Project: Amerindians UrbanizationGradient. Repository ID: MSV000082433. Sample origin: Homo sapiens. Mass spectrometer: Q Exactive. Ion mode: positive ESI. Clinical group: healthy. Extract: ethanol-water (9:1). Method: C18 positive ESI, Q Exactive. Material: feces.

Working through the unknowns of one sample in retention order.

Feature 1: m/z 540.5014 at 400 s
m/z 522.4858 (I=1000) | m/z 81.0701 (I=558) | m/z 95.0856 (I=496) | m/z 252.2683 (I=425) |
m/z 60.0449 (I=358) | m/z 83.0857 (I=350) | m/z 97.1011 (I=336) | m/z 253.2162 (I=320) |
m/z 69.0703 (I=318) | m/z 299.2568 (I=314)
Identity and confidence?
Formula candidates: C33H66NO4+, score 0.45. Small ions: 97.1011 C7H13+, 95.0856 C7H11+, 83.0857 C6H11+, 81.0701 C6H9+, 69.0703 C5H9+, 60.0449 C2H6NO+.

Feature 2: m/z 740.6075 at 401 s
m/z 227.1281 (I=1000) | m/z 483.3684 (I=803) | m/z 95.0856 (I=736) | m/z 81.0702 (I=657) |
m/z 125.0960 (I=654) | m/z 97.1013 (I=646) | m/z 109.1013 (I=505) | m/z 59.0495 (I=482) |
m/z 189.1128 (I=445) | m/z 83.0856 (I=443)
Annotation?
Formula candidates: C43H82NO8+, score 0.23. Small ions: 109.1013 C8H13+, 97.1013 C7H13+, 95.0856 C7H11+, 83.0856 C6H11+, 81.0702 C6H9+, 59.0495 C3H7O+.

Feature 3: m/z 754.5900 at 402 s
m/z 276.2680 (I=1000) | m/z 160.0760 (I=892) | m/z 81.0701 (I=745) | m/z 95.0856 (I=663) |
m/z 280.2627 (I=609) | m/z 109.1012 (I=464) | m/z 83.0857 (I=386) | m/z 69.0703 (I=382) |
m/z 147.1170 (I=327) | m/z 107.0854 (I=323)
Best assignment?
Small ions: 147.1170 C11H15+, 109.1012 C8H13+, 107.0854 C8H11+, 95.0856 C7H11+, 83.0857 C6H11+, 81.0701 C6H9+, 69.0703 C5H9+.

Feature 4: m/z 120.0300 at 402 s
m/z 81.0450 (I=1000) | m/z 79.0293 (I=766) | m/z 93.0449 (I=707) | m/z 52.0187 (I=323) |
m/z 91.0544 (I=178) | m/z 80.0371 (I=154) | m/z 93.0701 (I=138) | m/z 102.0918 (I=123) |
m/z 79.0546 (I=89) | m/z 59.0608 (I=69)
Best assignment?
Small ions: 81.0450 C4H5N2+, 52.0187 C3H2N+.

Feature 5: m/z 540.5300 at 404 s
m/z 522.4827 (I=1000) | m/z 81.0700 (I=751) C6H9+ | m/z 95.0856 (I=646) C7H11+ | m/z 299.2577 (I=645) C18H35O3+ |
m/z 97.1013 (I=573) C7H13+ | m/z 71.0858 (I=546) C5H11+ | m/z 83.0857 (I=539) C6H11+ | m/z 69.0702 (I=528) C5H9+ |
m/z 57.0704 (I=521) C4H9+ | m/z 109.1012 (I=455) C8H13+
Identity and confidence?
Composition C34H70NO3+; not identified further. (p = 0.97)

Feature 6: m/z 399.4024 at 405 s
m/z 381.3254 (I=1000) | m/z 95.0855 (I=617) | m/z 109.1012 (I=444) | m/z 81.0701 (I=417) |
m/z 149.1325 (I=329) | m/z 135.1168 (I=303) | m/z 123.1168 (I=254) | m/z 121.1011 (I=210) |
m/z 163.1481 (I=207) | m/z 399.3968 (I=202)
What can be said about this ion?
Small ions: 163.1481 C12H19+, 149.1325 C11H17+, 123.1168 C9H15+, 109.1012 C8H13+, 95.0855 C7H11+, 81.0701 C6H9+.

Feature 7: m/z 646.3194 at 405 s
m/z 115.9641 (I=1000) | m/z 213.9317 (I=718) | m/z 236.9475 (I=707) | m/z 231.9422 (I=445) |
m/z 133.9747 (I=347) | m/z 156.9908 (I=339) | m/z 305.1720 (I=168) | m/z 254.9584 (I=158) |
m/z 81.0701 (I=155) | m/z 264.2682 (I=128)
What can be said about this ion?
Small ions: 81.0701 C6H9+.

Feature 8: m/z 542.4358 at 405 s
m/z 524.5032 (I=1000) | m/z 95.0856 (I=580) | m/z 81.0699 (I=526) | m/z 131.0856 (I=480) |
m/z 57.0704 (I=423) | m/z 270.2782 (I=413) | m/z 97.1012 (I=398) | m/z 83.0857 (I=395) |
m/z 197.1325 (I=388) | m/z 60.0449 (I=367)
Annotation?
Small ions: 131.0856 C10H11+, 97.1012 C7H13+, 95.0856 C7H11+, 83.0857 C6H11+, 81.0699 C6H9+, 60.0449 C2H6NO+, 57.0704 C4H9+.

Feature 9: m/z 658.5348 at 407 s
m/z 294.2419 (I=1000) C18H32NO2+ | m/z 237.2211 (I=834) C16H29O+ | m/z 145.0607 (I=799) C5H9N2O3+ | m/z 106.0499 (I=657) C3H8NO3+ |
m/z 266.2475 (I=412) C17H32NO+ | m/z 399.2862 (I=380) C21H39N2O5+ | m/z 381.2747 (I=317) | m/z 81.0700 (I=297) C6H9+ |
m/z 95.0857 (I=248) C7H11+ | m/z 60.0449 (I=216) C2H6NO+
What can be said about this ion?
Tentatively CCCCCCCCCCCCCCCCCCC(=O)OC(CCCCC)CCCCCC(=O)NCC(=O)NC(CO)C(=O)O or a related isomer (C36H68N2O7, [M+NH4]+). Class: Carboxylic acids and derivatives. (p = 0.52)

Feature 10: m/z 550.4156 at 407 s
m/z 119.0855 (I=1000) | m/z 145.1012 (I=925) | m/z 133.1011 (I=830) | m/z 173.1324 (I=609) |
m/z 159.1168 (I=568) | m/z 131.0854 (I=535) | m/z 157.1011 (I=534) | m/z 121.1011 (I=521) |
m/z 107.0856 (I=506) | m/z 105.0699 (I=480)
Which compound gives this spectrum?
Small ions: 173.1324 C13H17+, 159.1168 C12H15+, 157.1011 C12H13+, 145.1012 C11H13+, 131.0854 C10H11+, 119.0855 C9H11+, 107.0856 C8H11+, 105.0699 C8H9+.

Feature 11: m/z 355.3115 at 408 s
m/z 355.3109 (I=1000) C24H39N2+ precursor | m/z 187.1230 (I=218) C12H15N2+ | m/z 173.1074 (I=56) C11H13N2+ | m/z 340.2870 (I=31) C23H36N2+• |
m/z 73.0286 (I=24) | m/z 89.0596 (I=20) | m/z 95.0854 (I=16) C7H11+ | m/z 133.0855 (I=8) |
m/z 93.0699 (I=7) | m/z 81.0699 (I=7)
Best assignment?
Best ion formula, uncertain: C24H39N2+. (p = 0.51)

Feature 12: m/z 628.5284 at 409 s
m/z 187.0966 (I=1000) C9H15O4+ | m/z 294.2415 (I=493) C18H32NO2+ | m/z 169.0856 (I=409) C9H13O3+ | m/z 95.0855 (I=390) C7H11+ |
m/z 109.1012 (I=382) C8H13+ | m/z 81.0700 (I=354) C6H9+ | m/z 123.0803 (I=301) C8H11O+ | m/z 237.2208 (I=278) C16H29O+ |
m/z 83.0857 (I=258) C6H11+ | m/z 97.1014 (I=155) C7H13+
What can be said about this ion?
Best ion formula, uncertain: C40H70NO4+. This ion alone may not settle the call. (p = 0.52)

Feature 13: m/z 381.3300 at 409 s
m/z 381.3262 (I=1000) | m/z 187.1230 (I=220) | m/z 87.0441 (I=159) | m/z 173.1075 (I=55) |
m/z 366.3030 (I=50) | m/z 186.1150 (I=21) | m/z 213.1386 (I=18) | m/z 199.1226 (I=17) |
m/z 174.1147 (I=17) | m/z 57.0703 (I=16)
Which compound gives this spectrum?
Small ions: 87.0441 C4H7O2+, 57.0703 C4H9+.

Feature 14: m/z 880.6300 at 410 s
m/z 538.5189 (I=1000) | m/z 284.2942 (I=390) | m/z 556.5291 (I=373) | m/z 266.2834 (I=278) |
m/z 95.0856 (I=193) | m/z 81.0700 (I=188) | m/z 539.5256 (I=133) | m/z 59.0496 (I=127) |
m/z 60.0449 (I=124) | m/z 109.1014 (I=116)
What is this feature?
Precursor loses C12H20O10 to 556.5291. Small ions: 109.1014 C8H13+, 95.0856 C7H11+, 81.0700 C6H9+, 60.0449 C2H6NO+, 59.0496 C3H7O+.

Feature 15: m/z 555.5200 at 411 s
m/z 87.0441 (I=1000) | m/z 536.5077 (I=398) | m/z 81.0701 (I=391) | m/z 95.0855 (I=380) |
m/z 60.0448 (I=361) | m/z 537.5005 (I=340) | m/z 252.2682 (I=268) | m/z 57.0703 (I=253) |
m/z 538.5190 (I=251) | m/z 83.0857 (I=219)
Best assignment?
Small ions: 95.0855 C7H11+, 87.0441 C4H7O2+, 83.0857 C6H11+, 81.0701 C6H9+, 60.0448 C2H6NO+, 57.0703 C4H9+.

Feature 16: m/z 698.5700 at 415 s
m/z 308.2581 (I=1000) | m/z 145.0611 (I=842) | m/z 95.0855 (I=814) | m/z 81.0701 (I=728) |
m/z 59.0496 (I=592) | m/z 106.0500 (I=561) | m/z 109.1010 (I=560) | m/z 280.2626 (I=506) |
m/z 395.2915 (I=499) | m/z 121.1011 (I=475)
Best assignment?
Small ions: 109.1010 C8H13+, 106.0500 C3H8NO3+, 95.0855 C7H11+, 81.0701 C6H9+, 59.0496 C3H7O+.

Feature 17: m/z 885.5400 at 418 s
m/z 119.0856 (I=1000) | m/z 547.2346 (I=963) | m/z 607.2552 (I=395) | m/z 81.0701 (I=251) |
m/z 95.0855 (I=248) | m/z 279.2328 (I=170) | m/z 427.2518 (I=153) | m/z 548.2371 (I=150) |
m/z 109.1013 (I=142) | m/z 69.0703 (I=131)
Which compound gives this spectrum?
Small ions: 119.0856 C9H11+, 109.1013 C8H13+, 95.0855 C7H11+, 81.0701 C6H9+, 69.0703 C5H9+.

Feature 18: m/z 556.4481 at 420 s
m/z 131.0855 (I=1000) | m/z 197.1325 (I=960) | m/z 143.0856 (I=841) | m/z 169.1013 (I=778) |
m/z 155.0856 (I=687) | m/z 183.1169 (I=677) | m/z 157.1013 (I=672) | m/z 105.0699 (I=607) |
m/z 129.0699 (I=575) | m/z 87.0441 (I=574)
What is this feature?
Formula candidates: C32H63NO4P+, score 0.13. Small ions: 169.1013 C13H13+, 157.1013 C12H13+, 155.0856 C12H11+, 143.0856 C11H11+, 131.0855 C10H11+, 129.0699 C10H9+, 105.0699 C8H9+, 87.0441 C4H7O2+.

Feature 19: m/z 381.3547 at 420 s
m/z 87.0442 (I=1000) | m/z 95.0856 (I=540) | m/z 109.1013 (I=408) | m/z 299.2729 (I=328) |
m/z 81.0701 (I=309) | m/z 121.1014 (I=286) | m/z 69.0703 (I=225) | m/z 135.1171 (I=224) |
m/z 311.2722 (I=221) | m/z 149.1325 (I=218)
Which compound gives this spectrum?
Small ions: 149.1325 C11H17+, 109.1013 C8H13+, 95.0856 C7H11+, 87.0442 C4H7O2+, 81.0701 C6H9+, 69.0703 C5H9+.

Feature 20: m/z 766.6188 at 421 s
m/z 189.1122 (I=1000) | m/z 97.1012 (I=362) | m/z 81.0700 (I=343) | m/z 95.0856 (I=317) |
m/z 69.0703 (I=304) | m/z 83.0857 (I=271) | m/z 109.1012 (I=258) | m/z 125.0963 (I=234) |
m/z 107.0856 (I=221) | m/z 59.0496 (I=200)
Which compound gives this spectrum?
Small ions: 109.1012 C8H13+, 107.0856 C8H11+, 97.1012 C7H13+, 95.0856 C7H11+, 83.0857 C6H11+, 81.0700 C6H9+, 69.0703 C5H9+, 59.0496 C3H7O+.

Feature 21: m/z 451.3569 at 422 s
m/z 187.0755 (I=1000) C12H11O2+ | m/z 451.3573 (I=426) C31H47O2+ precursor | m/z 185.0961 (I=178) C13H13O+ | m/z 57.0704 (I=167) C4H9+ |
m/z 71.0859 (I=131) C5H11+ | m/z 197.0963 (I=129) C14H13O+ | m/z 227.1071 (I=115) C15H15O2+ | m/z 213.0912 (I=107) C14H13O2+ |
m/z 171.0807 (I=102) C12H11O+ | m/z 211.1118 (I=87) C15H15O+
What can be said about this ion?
Likely formula C31H46O2 ([M+H]+, ion C31H47O2+). Class: Prenol lipids. (p = 0.81).
Candidates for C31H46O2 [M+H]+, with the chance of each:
- Phylloquinone, CC(=CCC1=C(C)C(=O)c2ccccc2C1=O)CCCC(C)CCCC(C)CCCC(C)C 30%
- CC(=CCC1=C(C)C(=O)c2ccccc2C1=O)CCCC(C)CCC(C)CCCCC(C)C 13%
- Cc1c2c(c3ccccc3c1O)OC(C)(CCCC(C)CCCC(C)CCCC(C)C)C=C2 6%
- other 51%

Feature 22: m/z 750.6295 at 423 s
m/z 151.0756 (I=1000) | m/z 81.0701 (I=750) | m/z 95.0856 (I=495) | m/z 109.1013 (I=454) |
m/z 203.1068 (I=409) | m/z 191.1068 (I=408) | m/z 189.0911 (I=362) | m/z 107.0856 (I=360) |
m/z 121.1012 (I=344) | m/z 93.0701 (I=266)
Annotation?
Formula candidates: C49H85NO2P+, score 0.14. Small ions: 109.1013 C8H13+, 107.0856 C8H11+, 95.0856 C7H11+, 93.0701 C7H9+, 81.0701 C6H9+.

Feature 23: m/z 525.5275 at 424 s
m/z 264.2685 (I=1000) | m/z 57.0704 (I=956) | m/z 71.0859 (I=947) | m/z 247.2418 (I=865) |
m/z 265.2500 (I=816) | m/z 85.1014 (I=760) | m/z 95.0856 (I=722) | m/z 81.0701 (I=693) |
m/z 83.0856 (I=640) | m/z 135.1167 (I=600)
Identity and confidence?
Small ions: 95.0856 C7H11+, 85.1014 C6H13+, 83.0856 C6H11+, 81.0701 C6H9+, 71.0859 C5H11+, 57.0704 C4H9+.

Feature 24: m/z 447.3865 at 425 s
m/z 165.0911 (I=1000) C10H13O2+ | m/z 135.0804 (I=276) C9H11O+ | m/z 429.3717 (I=213) C29H49O2+ loss of H2O | m/z 163.0755 (I=168) C10H11O2+ |
m/z 57.0704 (I=168) C4H9+ | m/z 447.3904 (I=150) | m/z 69.0703 (I=80) C5H9+ | m/z 181.0862 (I=78) C10H13O3+ |
m/z 71.0860 (I=72) C5H11+ | m/z 83.0857 (I=69) C6H11+
Best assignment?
Likely formula C29H50O3 ([M+H]+, ion C29H51O3+). Class: Prenol lipids. (p = 0.85).
Candidates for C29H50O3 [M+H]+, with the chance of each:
- Tocopherylquinone, CC1=C(C)C(=O)C(CCC(C)(O)CCCC(C)CCCC(C)CCCC(C)C)=C(C)C1=O 50%
- CC1=C(C)C(=O)C2(CCC(C)CCCC(C)CCCC(C)CCCC(C)C)OC2(C)C1=O 6%
- CC1=C(C)C2=C(CCC(C)(CCCC(C)CCCC(C)CCCC(C)C)O2)C(C)(O)C1=O 6%
- Cc1c(O)c(C)c2c(c1CO)OC(C)(CCCC(C)CCCC(C)CCCC(C)C)CC2 5%
- CC1=C(C)C(C)(O)C(=O)C2=C1OC(C)(CCCC(C)CCCC(C)CCCC(C)C)CC2 4%
- other 29%

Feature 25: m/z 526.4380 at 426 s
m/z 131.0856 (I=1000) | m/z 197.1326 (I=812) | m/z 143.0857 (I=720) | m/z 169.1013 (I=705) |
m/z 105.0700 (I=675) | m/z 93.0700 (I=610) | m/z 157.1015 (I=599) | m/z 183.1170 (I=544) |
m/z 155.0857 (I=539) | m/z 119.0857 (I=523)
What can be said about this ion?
Formula candidates: C38H56N+, score 0.14; C31H61NO3P+, score 0.14. Small ions: 169.1013 C13H13+, 157.1015 C12H13+, 155.0857 C12H11+, 143.0857 C11H11+, 131.0856 C10H11+, 119.0857 C9H11+, 105.0700 C8H9+, 93.0700 C7H9+.

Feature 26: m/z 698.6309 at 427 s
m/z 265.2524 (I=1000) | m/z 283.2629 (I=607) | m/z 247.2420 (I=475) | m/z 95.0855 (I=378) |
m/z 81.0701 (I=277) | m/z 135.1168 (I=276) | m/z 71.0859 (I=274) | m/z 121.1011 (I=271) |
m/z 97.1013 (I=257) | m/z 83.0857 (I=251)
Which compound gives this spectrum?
Formula candidates: C42H84NO6+, score 0.62. Top candidate: [M+NH4]+ of C42H80O6. Under C42H84NO6+: fragments: 283.2629 C18H35O2+, 265.2524 C18H33O+, 247.2420 C18H31+, 97.1013 C7H13+, 95.0855 C7H11+, 83.0857 C6H11+, 81.0701 C6H9+, 71.0859 C5H11+.

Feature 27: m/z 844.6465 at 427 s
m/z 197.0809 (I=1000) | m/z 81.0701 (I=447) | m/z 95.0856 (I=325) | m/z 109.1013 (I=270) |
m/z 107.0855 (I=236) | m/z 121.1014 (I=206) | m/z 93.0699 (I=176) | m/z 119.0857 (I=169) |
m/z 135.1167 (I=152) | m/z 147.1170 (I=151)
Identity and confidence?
Small ions: 147.1170 C11H15+, 119.0857 C9H11+, 109.1013 C8H13+, 107.0855 C8H11+, 95.0856 C7H11+, 93.0699 C7H9+, 81.0701 C6H9+.

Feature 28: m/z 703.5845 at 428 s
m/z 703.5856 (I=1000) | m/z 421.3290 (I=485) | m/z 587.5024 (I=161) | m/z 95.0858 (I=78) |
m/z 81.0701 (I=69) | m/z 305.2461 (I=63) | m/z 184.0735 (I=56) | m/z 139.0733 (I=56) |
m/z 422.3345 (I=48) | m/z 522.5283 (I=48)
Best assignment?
Formula candidates: C39H79N2O8+, score 0.12. Small ions: 95.0858 C7H11+, 81.0701 C6H9+.

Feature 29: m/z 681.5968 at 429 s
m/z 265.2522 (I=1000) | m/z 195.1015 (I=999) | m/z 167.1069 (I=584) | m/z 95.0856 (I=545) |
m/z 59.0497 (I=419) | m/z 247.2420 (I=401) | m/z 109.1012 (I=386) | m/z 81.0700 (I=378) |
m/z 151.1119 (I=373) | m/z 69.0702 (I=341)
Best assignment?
Small ions: 109.1012 C8H13+, 95.0856 C7H11+, 81.0700 C6H9+, 69.0702 C5H9+, 59.0497 C3H7O+.

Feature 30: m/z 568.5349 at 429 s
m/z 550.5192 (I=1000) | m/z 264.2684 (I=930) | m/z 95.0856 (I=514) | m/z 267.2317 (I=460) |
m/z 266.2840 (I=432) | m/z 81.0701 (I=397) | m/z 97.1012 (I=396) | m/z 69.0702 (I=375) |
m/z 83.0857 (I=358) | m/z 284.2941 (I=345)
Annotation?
Small ions: 97.1012 C7H13+, 95.0856 C7H11+, 83.0857 C6H11+, 81.0701 C6H9+, 69.0702 C5H9+.
